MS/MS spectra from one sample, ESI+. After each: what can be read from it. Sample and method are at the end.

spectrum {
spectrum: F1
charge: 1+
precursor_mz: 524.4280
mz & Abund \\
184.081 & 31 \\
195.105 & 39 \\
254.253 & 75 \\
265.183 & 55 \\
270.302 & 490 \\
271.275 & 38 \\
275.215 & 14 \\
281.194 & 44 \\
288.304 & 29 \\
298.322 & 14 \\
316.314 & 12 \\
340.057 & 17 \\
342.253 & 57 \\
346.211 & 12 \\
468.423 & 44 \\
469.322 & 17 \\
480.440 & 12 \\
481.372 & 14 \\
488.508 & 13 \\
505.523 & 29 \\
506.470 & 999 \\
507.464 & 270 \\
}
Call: Composition C31H58NO5+; not identified further. This scan alone may not settle the call. Much of the strong signal is not assigned to this ion. Retention 26.2 min.

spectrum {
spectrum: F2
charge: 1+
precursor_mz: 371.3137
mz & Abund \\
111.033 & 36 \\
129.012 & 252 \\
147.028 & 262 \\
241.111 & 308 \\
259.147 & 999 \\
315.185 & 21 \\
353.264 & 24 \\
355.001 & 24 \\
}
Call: Composition C22H43O4+; not identified further. This scan alone may not settle the call. Much of the strong signal is not assigned to this ion. Retention 26.4 min.

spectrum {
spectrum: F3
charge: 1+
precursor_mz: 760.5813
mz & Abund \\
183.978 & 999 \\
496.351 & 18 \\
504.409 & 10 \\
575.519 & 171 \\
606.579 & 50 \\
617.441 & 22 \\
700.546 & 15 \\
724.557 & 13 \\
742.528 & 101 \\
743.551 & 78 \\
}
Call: Ion C42H83NO8P+, likely [M+H]+ of C42H82NO8P; structure open. Likely class: Glycerophospholipids. Confidence 1.00. Retention 26.4 min.
Peak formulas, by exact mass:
  606.579 C39H76NO3+ loss of C3H7O5P

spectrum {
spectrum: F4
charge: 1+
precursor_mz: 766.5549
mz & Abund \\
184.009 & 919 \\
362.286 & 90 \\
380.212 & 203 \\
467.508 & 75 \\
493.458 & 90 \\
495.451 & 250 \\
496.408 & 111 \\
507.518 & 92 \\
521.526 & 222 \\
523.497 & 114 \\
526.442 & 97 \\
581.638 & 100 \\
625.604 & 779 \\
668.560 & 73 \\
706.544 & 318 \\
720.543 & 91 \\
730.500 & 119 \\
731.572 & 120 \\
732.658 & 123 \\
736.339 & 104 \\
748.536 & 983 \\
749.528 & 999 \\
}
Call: Ion formula probably C40H81NO10P+. This scan alone may not settle the call. Retention 26.5 min.

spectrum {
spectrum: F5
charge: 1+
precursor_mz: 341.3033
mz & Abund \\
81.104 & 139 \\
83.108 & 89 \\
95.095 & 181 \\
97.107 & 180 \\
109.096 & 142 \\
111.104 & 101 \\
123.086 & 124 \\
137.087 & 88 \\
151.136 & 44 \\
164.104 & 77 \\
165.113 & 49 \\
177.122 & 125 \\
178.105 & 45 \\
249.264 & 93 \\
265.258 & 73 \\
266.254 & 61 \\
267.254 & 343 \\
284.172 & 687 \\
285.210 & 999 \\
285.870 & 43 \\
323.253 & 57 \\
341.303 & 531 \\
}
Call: Composition C21H41O3+; not identified further. This scan alone may not settle the call. Much of the strong signal is not assigned to this ion. Retention 26.5 min.

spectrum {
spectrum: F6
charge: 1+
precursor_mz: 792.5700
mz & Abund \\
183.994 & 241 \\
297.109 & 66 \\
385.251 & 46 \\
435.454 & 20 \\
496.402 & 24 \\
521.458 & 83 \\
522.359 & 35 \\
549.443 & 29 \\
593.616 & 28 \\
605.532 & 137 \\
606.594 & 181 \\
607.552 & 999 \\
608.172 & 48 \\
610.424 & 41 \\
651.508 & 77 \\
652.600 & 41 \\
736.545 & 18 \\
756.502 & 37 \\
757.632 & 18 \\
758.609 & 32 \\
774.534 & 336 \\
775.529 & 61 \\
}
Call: Ion formula probably C42H83NO10P+. Likely class: Glycerophospholipids. Confidence 0.86. Retention 26.6 min.
Peak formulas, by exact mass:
  774.534 C42H79O10P+•
  651.508 C39H72O5P+ loss of C3H11NO5
  605.532 C35H73O7+ loss of C7H10NO3P
  385.251 C28H33O+
  297.109 C11H22O7P+

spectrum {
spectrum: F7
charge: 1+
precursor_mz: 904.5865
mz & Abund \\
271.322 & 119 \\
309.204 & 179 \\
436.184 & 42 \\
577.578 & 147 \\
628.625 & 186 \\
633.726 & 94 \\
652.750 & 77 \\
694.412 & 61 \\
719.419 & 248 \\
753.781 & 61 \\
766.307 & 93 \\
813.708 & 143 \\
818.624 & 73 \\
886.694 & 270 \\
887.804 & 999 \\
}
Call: Ion formula probably C47H87NO13P+. Much of the strong signal is not assigned to this ion. Retention 26.7 min.

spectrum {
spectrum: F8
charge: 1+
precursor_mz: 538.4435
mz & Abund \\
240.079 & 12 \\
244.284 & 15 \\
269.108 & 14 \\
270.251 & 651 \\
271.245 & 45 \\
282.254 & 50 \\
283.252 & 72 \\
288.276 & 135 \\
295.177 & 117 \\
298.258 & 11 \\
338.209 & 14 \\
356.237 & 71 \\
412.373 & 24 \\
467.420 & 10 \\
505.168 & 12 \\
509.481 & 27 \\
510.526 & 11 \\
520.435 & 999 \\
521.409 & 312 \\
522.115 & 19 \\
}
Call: Ion formula probably C32H60NO5+. Confidence 0.62. Retention 26.8 min.
Peak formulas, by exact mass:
  520.435 C32H58NO4+ loss of H2O
  295.177 C16H25NO4+•

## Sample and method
Species: Homo sapiens
Mass spectrometer: LTQ Orbitrap Velos
Preparation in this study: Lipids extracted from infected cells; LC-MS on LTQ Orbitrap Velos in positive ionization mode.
Run details: material: cells; dose: MOI 5; treatment: icSARS-CoV delta ORF6 mutant infection; time: 36 h post-infection; strain: 2B4; method: lipidomics, positive ionization, LTQ Orbitrap Velos
Title: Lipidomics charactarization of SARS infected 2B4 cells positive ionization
